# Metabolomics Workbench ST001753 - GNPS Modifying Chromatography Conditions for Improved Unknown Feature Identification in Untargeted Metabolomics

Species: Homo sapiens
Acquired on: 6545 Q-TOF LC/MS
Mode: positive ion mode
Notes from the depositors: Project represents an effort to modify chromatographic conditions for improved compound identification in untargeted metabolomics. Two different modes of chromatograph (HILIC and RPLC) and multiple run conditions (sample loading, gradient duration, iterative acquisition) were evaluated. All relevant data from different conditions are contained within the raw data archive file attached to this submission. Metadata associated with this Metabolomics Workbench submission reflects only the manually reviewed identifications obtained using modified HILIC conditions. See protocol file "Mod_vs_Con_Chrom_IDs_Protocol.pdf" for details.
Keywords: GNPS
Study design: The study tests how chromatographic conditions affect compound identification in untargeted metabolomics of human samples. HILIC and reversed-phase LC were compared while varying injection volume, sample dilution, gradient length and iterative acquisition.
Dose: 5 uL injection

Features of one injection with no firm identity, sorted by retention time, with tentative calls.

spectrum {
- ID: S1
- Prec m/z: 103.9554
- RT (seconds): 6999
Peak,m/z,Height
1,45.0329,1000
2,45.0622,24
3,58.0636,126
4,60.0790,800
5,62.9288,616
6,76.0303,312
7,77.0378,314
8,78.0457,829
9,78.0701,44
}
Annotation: Formula: undetermined. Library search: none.

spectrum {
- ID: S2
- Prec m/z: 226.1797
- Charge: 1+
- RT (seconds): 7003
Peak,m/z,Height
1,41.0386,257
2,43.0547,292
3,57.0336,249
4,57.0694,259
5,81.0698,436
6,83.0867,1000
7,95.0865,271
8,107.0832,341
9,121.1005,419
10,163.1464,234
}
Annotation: Tentative composition C13H24NO2+.

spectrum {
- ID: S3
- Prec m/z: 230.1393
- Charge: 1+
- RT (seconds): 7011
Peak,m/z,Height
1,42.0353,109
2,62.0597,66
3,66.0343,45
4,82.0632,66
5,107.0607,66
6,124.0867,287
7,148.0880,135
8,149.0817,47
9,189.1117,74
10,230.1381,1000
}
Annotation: Small ions: 66.0343 C4H4N+, 62.0597 C2H8NO+. Formula: undetermined. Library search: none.
